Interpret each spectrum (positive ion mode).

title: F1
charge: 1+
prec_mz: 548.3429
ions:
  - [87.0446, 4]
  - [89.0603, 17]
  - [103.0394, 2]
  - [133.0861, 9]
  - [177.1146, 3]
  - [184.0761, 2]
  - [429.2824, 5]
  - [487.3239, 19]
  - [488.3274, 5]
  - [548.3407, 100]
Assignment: Small ions: 103.0394 C4H7O3+, 89.0603 C4H9O2+, 87.0446 C4H7O2+. Possible markers: 89.0603 (polyethylene glycol unit). No formula scored well. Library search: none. RT = 240 s

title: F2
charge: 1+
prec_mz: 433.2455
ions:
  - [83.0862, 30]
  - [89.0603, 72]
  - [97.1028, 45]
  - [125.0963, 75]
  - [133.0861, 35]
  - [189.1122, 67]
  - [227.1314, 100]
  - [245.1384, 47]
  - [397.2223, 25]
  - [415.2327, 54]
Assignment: Ion formula C21H37O9+; adduct and structure open. Class: Glycerolipids. Confidence 0.95. RT = 247 s.
Peak formulas, by exact mass: m/z 83.0862 C6H11+; m/z 89.0603 C4H9O2+; m/z 125.0963 C8H13O+; m/z 189.1122 C9H17O4+; m/z 245.1384 C12H21O5+; m/z 397.2223 C21H33O7+; m/z 415.2327 C21H35O8+

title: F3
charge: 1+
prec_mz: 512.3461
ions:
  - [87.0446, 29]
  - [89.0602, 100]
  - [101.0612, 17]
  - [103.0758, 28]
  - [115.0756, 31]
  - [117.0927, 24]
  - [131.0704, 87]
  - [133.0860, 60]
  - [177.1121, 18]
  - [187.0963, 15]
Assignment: Small ions: 115.0756 C6H11O2+, 103.0758 C5H11O2+, 89.0602 C4H9O2+, 87.0446 C4H7O2+. Possible markers: 89.0602 (polyethylene glycol unit). No formula scored well. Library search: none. RT = 247 s

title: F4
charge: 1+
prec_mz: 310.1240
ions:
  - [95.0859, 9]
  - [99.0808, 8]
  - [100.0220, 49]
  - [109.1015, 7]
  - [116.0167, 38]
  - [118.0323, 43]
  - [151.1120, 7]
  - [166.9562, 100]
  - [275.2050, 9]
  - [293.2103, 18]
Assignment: Small ions: 151.1120 C10H15O+, 109.1015 C8H13+, 99.0808 C6H11O+, 95.0859 C7H11+. No formula scored well. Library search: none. RT = 251 s

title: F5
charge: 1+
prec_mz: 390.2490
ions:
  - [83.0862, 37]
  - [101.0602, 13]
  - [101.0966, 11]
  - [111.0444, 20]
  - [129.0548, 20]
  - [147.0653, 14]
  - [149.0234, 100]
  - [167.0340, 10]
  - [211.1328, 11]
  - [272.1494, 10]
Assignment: Small ions: 129.0548 C6H9O3+, 111.0444 C6H7O2+, 101.0966 C6H13O+, 101.0602 C5H9O2+, 83.0862 C6H11+. No formula scored well. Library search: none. RT = 247 s

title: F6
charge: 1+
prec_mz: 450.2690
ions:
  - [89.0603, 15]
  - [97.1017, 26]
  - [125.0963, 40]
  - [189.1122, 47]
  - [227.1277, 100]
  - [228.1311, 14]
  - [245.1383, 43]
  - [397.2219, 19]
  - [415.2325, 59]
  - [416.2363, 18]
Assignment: Best ion formula, uncertain: C21H40NO9+. RT = 245 s.
Peak formulas, by exact mass: m/z 89.0603 C4H9O2+; m/z 97.1017 C7H13+; m/z 125.0963 C8H13O+; m/z 189.1122 C9H17O4+; m/z 227.1277 C12H19O4+; m/z 245.1383 C12H21O5+; m/z 397.2219 C21H33O7+; m/z 415.2325 C21H35O8+

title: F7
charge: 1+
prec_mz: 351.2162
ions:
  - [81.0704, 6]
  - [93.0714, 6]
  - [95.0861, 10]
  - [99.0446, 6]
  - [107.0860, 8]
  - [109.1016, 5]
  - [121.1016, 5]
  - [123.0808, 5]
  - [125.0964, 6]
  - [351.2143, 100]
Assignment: Small ions: 125.0964 C8H13O+, 123.0808 C8H11O+, 121.1016 C9H13+, 109.1016 C8H13+, 107.0860 C8H11+, 99.0446 C5H7O2+, 95.0861 C7H11+, 81.0704 C6H9+. No formula scored well. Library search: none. RT = 247 s

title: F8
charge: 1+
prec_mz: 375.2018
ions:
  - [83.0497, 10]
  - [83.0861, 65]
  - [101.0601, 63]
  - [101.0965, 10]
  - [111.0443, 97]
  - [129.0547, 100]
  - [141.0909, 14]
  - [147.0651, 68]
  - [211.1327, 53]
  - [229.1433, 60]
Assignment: C18H31O8+; most likely C18H30O8 as [M+H]+. No structure assigned. Confidence 0.82. RT = 238 s.
Candidates for C18H30O8 [M+H]+, with the chance of each: 6-[6-(5-carboxypentanoyloxy)hexoxy]-6-oxohexanoic acid, O=C(O)CCCCC(=O)OCCCCCCOC(=O)CCCCC(=O)O (0.10); something else (0.90)
Peak formulas, by exact mass: m/z 83.0497 C5H7O+; m/z 83.0861 C6H11+; m/z 101.0601 C5H9O2+; m/z 101.0965 C6H13O+; m/z 111.0443 C6H7O2+; m/z 129.0547 C6H9O3+; m/z 141.0909 C8H13O2+; m/z 147.0651 C6H11O4+; m/z 211.1327 C12H19O3+; m/z 229.1433 C12H21O4+

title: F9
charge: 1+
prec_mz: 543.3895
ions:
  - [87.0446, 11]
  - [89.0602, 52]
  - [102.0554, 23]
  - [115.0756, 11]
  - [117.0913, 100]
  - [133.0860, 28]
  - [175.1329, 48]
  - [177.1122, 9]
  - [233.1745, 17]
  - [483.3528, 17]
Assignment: Small ions: 117.0913 C6H13O2+, 115.0756 C6H11O2+, 102.0554 C4H8NO2+, 89.0602 C4H9O2+, 87.0446 C4H7O2+. Possible markers: 89.0602 (polyethylene glycol unit). No formula scored well. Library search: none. RT = 240 s

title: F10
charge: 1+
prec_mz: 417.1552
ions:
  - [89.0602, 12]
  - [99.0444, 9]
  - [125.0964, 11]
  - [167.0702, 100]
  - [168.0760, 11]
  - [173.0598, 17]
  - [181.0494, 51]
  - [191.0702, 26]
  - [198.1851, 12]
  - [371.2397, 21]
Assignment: Best ion formula, uncertain: C22H25O8+. Confidence 0.89. RT = 234 s.
Candidates for C22H26O9 [M+H-H2O]+, with the chance of each: Ciwujiatone, COc1cc(C(=O)C2COC(c3cc(OC)c(O)c(OC)c3)C2CO)cc(OC)c1O (0.20); something else (0.80)
Peak formulas, by exact mass: m/z 89.0602 C4H9O2+; m/z 99.0444 C5H7O2+; m/z 125.0964 C8H13O+; m/z 167.0702 C9H11O3+; m/z 173.0598 C11H9O2+; m/z 181.0494 C9H9O4+; m/z 191.0702 C11H11O3+

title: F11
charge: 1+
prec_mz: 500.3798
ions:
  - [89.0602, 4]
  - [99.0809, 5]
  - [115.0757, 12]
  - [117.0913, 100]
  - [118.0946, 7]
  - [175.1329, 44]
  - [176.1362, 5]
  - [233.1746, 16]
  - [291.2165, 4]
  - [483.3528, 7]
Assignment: [M+NH4]+ of C24H50O9, probably PPG (8), CC(O)COC(C)COC(C)COC(C)COC(C)COC(C)COC(C)COC(C)CO. Class: Organooxygen compounds. Confidence 0.77. RT = 236 s.
Candidates for C24H50O9 [M+NH4]+, with the chance of each: PPG (8), CC(O)COC(C)COC(C)COC(C)COC(C)COC(C)COC(C)COC(C)CO (0.77); OCCCOCCCOCCCOCCCOCCCOCCCOCCCOCCCO (0.05); CC(O)COC(C)COC(C)COC(C)COCC(C)OCC(C)OCC(C)OCC(C)O (0.04); something else (0.14)
Peak formulas, by exact mass: m/z 89.0602 C4H9O2+ (*COC(C)CO); m/z 99.0809 C6H11O+; m/z 115.0757 C6H11O2+; m/z 117.0913 C6H13O2+; m/z 175.1329 C9H19O3+; m/z 233.1746 C12H25O4+; m/z 483.3528 C24H51O9+

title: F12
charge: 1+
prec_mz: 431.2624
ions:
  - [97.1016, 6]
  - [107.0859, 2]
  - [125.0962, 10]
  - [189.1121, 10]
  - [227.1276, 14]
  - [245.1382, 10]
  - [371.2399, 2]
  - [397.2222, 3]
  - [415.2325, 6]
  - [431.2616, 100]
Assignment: Small ions: 125.0962 C8H13O+, 107.0859 C8H11+, 97.1016 C7H13+. Ranked ion formulas (unconfirmed): C22H39O8+ (score 0.21, explains 92%). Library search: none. RT = 241 s

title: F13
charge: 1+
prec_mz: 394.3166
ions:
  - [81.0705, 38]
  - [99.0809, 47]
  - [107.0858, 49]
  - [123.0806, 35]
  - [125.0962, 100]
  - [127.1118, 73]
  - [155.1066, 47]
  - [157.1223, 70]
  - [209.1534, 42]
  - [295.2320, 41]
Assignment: Ranked ion formulas (unconfirmed): C20H44NO6+ (score 0.71, explains 69%). Assuming C20H44NO6+: peaks explained: 209.1534 C13H21O2+, 157.1223 C9H17O2+, 155.1066 C9H15O2+, 127.1118 C8H15O+, 125.0962 C8H13O+, 123.0806 C8H11O+, 107.0858 C8H11+, 99.0809 C6H11O+, 81.0705 C6H9+. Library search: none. RT = 252 s

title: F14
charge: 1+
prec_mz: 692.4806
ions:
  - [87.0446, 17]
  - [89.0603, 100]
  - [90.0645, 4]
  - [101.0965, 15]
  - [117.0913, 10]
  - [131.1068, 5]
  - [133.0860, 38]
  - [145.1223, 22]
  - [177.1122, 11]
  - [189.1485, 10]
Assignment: C32H70NO14+; most likely C32H66O14 as [M+NH4]+. No structure assigned. Confidence 0.76. RT = 236 s.
Peak formulas, by exact mass: m/z 87.0446 C4H7O2+; m/z 89.0603 C4H9O2+; m/z 101.0965 C6H13O+; m/z 117.0913 C6H13O2+; m/z 131.1068 C7H15O2+; m/z 145.1223 C8H17O2+; m/z 177.1122 C8H17O4+; m/z 189.1485 C10H21O3+

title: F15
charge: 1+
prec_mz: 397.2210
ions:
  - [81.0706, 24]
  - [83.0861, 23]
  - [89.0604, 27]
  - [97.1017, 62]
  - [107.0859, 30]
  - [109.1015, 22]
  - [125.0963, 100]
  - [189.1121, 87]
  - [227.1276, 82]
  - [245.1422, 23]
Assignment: Small ions: 125.0963 C8H13O+, 109.1015 C8H13+, 107.0859 C8H11+, 97.1017 C7H13+, 89.0604 C4H9O2+, 83.0861 C6H11+, 81.0706 C6H9+. Possible markers: 89.0604 (polyethylene glycol unit). No formula scored well. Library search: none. RT = 244 s

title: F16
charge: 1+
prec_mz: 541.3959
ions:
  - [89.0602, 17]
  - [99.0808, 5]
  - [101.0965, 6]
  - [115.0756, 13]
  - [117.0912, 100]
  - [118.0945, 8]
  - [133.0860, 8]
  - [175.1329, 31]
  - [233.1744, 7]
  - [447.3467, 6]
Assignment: Tentatively PPG (9), CC(O)COC(C)COC(C)COC(C)COC(C)COC(C)COC(C)COC(C)COC(C)CO or a related isomer (C27H56O10, [M+H]+). Confidence 0.66. RT = 253 s.
Candidates for C27H56O10 [M+H]+, with the chance of each: PPG (9), CC(O)COC(C)COC(C)COC(C)COC(C)COC(C)COC(C)COC(C)COC(C)CO (0.33); something else (0.67)
Peak formulas, by exact mass: m/z 89.0602 C4H9O2+; m/z 99.0808 C6H11O+; m/z 101.0965 C6H13O+; m/z 115.0756 C6H11O2+; m/z 117.0912 C6H13O2+; m/z 175.1329 C9H19O3+; m/z 233.1744 C12H25O4+

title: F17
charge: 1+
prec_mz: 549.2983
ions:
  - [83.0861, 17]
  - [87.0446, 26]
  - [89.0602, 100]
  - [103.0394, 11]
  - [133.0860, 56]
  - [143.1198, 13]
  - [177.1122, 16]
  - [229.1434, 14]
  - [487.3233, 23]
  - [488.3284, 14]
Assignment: Small ions: 103.0394 C4H7O3+, 89.0602 C4H9O2+, 87.0446 C4H7O2+, 83.0861 C6H11+. Possible markers: 89.0602 (polyethylene glycol unit). No formula scored well. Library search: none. RT = 238 s

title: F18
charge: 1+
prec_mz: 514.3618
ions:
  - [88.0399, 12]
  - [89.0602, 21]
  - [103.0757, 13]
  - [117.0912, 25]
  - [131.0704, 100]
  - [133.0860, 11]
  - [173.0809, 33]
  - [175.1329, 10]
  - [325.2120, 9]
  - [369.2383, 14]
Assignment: Small ions: 117.0912 C6H13O2+, 103.0757 C5H11O2+, 89.0602 C4H9O2+, 88.0399 C3H6NO2+. Possible markers: 89.0602 (polyethylene glycol unit). No formula scored well. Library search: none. RT = 238 s

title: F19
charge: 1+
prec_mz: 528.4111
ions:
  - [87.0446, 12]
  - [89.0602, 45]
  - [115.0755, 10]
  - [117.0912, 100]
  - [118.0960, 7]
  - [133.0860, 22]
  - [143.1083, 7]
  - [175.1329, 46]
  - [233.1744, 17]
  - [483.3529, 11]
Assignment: C26H58NO9+; most likely C26H54O9 as [M+NH4]+. No structure assigned. Class: Organooxygen compounds. A better scan would help confirm this. Confidence 0.79. RT = 234 s.
Candidates for C26H54O9 [M+NH4]+, with the chance of each: CCOCC(C)OCC(C)OCC(C)OCC(C)OCC(C)OCC(C)OCC(C)OCC(C)O (0.19); CCOC(C)COC(C)COC(C)COC(C)COC(C)COC(C)COC(C)COC(C)CO (0.12); something else (0.69)
Peak formulas, by exact mass: m/z 87.0446 C4H7O2+; m/z 89.0602 C4H9O2+; m/z 115.0755 C6H11O2+; m/z 117.0912 C6H13O2+; m/z 175.1329 C9H19O3+; m/z 233.1744 C12H25O4+; m/z 483.3529 C24H51O9+

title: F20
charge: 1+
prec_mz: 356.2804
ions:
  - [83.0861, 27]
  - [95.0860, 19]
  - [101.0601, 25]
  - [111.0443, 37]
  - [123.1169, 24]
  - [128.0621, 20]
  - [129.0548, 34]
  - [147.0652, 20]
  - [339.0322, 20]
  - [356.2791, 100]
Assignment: Best ion formula, uncertain: C20H38NO4+. A better scan would help confirm this. Confidence 0.82. RT = 235 s.
Peak formulas, by exact mass: m/z 83.0861 C6H11+; m/z 95.0860 C7H11+; m/z 101.0601 C5H9O2+; m/z 111.0443 C6H7O2+; m/z 123.1169 C9H15+; m/z 128.0621 C10H8+•; m/z 129.0548 C6H9O3+; m/z 147.0652 C6H11O4+; m/z 356.2791 C20H38NO4+ precursor

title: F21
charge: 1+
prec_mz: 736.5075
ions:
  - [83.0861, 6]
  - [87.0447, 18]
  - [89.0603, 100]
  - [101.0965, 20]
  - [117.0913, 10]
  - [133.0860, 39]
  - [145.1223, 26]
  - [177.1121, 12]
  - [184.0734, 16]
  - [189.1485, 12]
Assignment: Small ions: 117.0913 C6H13O2+, 101.0965 C6H13O+, 89.0603 C4H9O2+, 87.0447 C4H7O2+, 83.0861 C6H11+. Possible markers: 89.0603 (polyethylene glycol unit). No formula scored well. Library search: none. RT = 236 s

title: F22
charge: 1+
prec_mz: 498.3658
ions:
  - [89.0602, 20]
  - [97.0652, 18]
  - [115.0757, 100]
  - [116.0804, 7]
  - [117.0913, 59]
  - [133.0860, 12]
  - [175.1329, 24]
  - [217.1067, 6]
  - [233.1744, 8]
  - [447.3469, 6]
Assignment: C24H52NO9+; most likely C24H48O9 as [M+NH4]+. No structure assigned. Confidence 0.76. RT = 243 s.
Peak formulas, by exact mass: m/z 89.0602 C4H9O2+; m/z 97.0652 C6H9O+; m/z 115.0757 C6H11O2+; m/z 117.0913 C6H13O2+; m/z 175.1329 C9H19O3+; m/z 217.1067 C10H17O5+; m/z 233.1744 C12H25O4+

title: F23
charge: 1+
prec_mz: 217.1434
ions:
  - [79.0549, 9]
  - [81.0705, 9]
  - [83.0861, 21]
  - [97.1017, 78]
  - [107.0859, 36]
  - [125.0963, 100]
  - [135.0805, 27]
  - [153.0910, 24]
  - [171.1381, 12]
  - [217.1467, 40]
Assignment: [M+H]+ of C11H20O4; best candidate, uncertain: azelaic acid monoethyl ester, CCOC(=O)CCCCCCCC(=O)O. Confidence 0.54. RT = 243 s.
Candidates for C11H20O4 [M+H]+, with the chance of each: azelaic acid monoethyl ester, CCOC(=O)CCCCCCCC(=O)O (0.54); Undecanedioic acid, O=C(O)CCCCCCCCCC(=O)O (0.03); something else (0.43)
Peak formulas, by exact mass: m/z 79.0549 C6H7+; m/z 81.0705 C6H9+; m/z 83.0861 C6H11+; m/z 97.1017 C7H13+; m/z 107.0859 C8H11+; m/z 125.0963 C8H13O+; m/z 135.0805 C9H11O+; m/z 153.0910 C9H13O2+; m/z 171.1381 C10H19O2+

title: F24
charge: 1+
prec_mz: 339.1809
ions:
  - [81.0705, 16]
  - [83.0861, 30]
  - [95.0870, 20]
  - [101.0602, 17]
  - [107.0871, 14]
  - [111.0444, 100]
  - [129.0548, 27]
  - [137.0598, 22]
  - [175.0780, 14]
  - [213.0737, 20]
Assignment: Best ion formula, uncertain: C18H27O6+. Confidence 0.79. RT = 239 s.
Peak formulas, by exact mass: m/z 81.0705 C6H9+; m/z 83.0861 C6H11+; m/z 101.0602 C5H9O2+; m/z 111.0444 C6H7O2+; m/z 129.0548 C6H9O3+; m/z 137.0598 C8H9O2+

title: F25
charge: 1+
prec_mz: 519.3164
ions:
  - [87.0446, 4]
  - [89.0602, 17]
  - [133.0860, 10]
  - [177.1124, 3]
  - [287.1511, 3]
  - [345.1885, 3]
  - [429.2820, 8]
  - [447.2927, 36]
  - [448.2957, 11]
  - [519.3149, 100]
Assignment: Best ion formula, uncertain: C24H48NaO10+. A better scan would help confirm this. Confidence 0.54. RT = 237 s.
Candidates for C24H48O10 [M+Na]+, with the chance of each: CC(O)COC(C)COC(C)COC(C)COC(C)COC(C)COC(C)COCCC(=O)O (0.10); something else (0.90)
Peak formulas, by exact mass: m/z 87.0446 C4H7O2+; m/z 89.0602 C4H9O2+; m/z 177.1124 C8H17O4+; m/z 345.1885 C15H30NaO7+; m/z 429.2820 C21H42NaO7+; m/z 447.2927 C21H44NaO8+; m/z 519.3149 C24H48NaO10+ precursor

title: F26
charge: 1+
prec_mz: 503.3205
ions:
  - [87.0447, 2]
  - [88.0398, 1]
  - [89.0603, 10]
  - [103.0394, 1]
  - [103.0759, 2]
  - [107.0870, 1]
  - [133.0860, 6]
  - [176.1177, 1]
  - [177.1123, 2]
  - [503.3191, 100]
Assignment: Best ion formula, uncertain: C24H48NaO9+. This ion alone may not settle the call. Confidence 0.71. RT = 243 s.
Peak formulas, by exact mass: m/z 87.0447 C4H7O2+; m/z 89.0603 C4H9O2+; m/z 103.0394 C4H7O3+; m/z 103.0759 C5H11O2+; m/z 177.1123 C8H17O4+; m/z 503.3191 C24H48NaO9+ precursor

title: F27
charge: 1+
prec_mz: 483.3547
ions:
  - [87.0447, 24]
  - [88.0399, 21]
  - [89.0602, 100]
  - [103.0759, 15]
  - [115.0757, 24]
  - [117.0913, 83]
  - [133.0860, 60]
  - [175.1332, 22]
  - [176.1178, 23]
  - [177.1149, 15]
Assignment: [M+H]+ of C24H50O9; best candidate, uncertain: PPG (8), CC(O)COC(C)COC(C)COC(C)COC(C)COC(C)COC(C)COC(C)CO. Class: Organooxygen compounds. A better scan would help confirm this. Confidence 0.54. RT = 241 s.
Candidates for C24H50O9 [M+H]+, with the chance of each: PPG (8), CC(O)COC(C)COC(C)COC(C)COC(C)COC(C)COC(C)COC(C)CO (0.54); something else (0.46)
Peak formulas, by exact mass: m/z 87.0447 C4H7O2+; m/z 89.0602 C4H9O2+; m/z 103.0759 C5H11O2+; m/z 115.0757 C6H11O2+; m/z 117.0913 C6H13O2+; m/z 175.1332 C9H19O3+

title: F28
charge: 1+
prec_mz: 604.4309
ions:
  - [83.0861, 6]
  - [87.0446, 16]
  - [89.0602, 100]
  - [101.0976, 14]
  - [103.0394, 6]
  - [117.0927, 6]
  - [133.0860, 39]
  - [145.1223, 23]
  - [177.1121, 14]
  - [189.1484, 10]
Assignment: Small ions: 103.0394 C4H7O3+, 89.0602 C4H9O2+, 87.0446 C4H7O2+, 83.0861 C6H11+. Possible markers: 89.0602 (polyethylene glycol unit). Ranked ion formulas (unconfirmed): C30H64NNaO7P+ (score 0.22, explains 81%); C32H63NO7P+ (score 0.11, explains 81%). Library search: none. RT = 233 s

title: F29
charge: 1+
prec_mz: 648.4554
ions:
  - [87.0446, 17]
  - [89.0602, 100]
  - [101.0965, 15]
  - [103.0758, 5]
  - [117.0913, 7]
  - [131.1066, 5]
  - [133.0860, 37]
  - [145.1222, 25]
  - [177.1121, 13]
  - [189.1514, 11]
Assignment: Best ion formula, uncertain: C30H66NO13+. Confidence 0.59. RT = 234 s.
Peak formulas, by exact mass: m/z 87.0446 C4H7O2+; m/z 89.0602 C4H9O2+; m/z 101.0965 C6H13O+; m/z 103.0758 C5H11O2+; m/z 117.0913 C6H13O2+; m/z 131.1066 C7H15O2+; m/z 145.1222 C8H17O2+; m/z 177.1121 C8H17O4+; m/z 189.1514 C13H19N+•

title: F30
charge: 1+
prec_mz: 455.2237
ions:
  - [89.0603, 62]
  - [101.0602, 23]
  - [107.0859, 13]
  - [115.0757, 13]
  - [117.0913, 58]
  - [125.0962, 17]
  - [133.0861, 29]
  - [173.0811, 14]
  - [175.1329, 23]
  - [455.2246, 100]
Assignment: Small ions: 117.0913 C6H13O2+, 115.0757 C6H11O2+, 107.0859 C8H11+, 101.0602 C5H9O2+, 89.0603 C4H9O2+. Possible markers: 89.0603 (polyethylene glycol unit). No formula scored well. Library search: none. RT = 247 s

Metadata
Listed for the study as a whole: Homo sapiens, environmental samples
MS platform: Orbitrap (Q-Exactive)
Preparation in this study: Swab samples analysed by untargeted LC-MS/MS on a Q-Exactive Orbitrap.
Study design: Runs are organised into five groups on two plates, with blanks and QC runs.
Material: swab
